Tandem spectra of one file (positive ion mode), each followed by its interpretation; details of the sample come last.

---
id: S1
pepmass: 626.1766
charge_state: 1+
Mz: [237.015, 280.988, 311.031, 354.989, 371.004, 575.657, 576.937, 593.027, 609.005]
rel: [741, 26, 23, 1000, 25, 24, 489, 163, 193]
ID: Reads as siloxane background ion. A better scan would help confirm this. Estimated probability 0.93. It comes off at 17.6 min.

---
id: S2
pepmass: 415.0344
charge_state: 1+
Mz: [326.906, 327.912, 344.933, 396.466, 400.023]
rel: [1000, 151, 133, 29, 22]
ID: Reads as inorganic or metal-containing ion. Estimated probability 0.65. It comes off at 18.4 min.

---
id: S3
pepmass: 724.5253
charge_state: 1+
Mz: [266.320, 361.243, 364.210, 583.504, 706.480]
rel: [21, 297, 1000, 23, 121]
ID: The ion is C41H75NO7P+. A better scan would help confirm this. It comes off at 19.9 min.

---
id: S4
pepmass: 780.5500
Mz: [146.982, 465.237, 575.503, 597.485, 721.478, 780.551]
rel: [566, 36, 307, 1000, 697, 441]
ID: Losses from the precursor: C3H9N to 721.478. Likely formula C42H80NO8P ([M+Na]+, ion C42H80NNaO8P+). Likely class: Glycerophospholipids. Estimated probability 0.83. It comes off at 18.6 min.

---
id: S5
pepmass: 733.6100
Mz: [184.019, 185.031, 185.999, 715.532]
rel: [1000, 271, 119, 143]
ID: Best ion formula, uncertain: C41H84N2O6P+. What was isolated is the M+2 isotope of that ion. It comes off at 20.0 min.

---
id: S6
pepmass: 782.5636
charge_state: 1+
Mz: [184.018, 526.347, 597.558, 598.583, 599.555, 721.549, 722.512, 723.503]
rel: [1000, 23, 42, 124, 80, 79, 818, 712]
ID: Best ion formula, uncertain: C44H81NO8P+. A better scan would help confirm this. It comes off at 18.6 min.

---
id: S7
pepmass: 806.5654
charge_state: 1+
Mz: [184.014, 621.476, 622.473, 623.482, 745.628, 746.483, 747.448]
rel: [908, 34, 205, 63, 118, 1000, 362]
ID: Best ion formula, uncertain: C46H81NO8P+. A better scan would help confirm this. It comes off at 17.5 min.

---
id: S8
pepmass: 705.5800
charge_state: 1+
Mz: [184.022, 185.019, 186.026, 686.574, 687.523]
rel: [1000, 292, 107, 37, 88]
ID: Best ion formula, uncertain: C40H82O7P+. A better scan would help confirm this. Some main peaks are unassigned, so the spectrum may be mixed. It comes off at 18.0 min.

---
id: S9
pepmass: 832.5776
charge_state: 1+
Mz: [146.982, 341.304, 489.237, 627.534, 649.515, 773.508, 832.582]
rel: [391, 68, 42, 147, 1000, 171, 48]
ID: Losses from the precursor: C3H9N to 773.508. Tentatively the lipid PC 38:4 (C46H84NO8P, [M+Na]+). Estimated probability 0.50. It comes off at 20.5 min.

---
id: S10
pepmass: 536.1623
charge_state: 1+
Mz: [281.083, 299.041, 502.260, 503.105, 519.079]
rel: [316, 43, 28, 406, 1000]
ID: Reads as siloxane background ion. A better scan would help confirm this. Estimated probability 0.93. It comes off at 18.4 min.

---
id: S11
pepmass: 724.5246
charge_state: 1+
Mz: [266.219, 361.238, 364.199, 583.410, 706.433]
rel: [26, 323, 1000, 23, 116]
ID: The ion is C41H75NO7P+. Likely class: Glycerophospholipids. A better scan would help confirm this. Estimated probability 0.98. It comes off at 19.8 min.

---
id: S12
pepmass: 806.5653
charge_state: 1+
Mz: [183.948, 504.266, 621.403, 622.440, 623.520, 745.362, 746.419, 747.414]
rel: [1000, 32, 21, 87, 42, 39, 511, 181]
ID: Best ion formula, uncertain: C46H81NO8P+. A better scan would help confirm this. Some main peaks are unassigned, so the spectrum may be mixed. It comes off at 17.6 min.

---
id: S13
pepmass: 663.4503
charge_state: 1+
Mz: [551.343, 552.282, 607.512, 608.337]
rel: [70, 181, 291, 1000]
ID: The ion is C42H64O4P+. A better scan would help confirm this. Some main peaks are unassigned, so the spectrum may be mixed. It comes off at 20.7 min.

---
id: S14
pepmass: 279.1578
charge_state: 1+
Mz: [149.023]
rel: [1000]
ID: Likely formula C16H22O4 ([M+H]+, ion C16H23O4+). Likely class: Benzene and substituted derivatives. Estimated probability 0.77. It comes off at 17.4 min.
Ranked candidates for C16H22O4 [M+H]+: Dibutyl phthalate, CCCCOC(=O)c1ccccc1C(=O)OCCCC, p=0.27; Diisobutyl phthalate, CC(C)COC(=O)c1ccccc1C(=O)OCC(C)C, p=0.07; Octyl hydrogen phthalate, CCCCCCCCOC(=O)c1ccccc1C(=O)O, p=0.07; other, p=0.59

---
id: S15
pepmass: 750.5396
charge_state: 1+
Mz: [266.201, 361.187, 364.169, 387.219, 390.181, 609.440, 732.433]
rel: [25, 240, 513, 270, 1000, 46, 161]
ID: The ion is C43H77NO7P+. Likely class: Glycerophospholipids. A better scan would help confirm this. Estimated probability 0.97. It comes off at 19.9 min.

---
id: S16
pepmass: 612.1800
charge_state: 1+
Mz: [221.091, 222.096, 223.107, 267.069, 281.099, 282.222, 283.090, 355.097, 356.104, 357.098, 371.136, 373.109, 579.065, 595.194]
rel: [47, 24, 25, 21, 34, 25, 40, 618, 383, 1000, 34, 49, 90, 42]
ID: Formula candidates: C29H30N3O12+ (85% of fragment height). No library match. It comes off at 20.2 min.

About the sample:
Organism or sample type: Homo sapiens
Instrument: LTQ Velos ETD
Sample: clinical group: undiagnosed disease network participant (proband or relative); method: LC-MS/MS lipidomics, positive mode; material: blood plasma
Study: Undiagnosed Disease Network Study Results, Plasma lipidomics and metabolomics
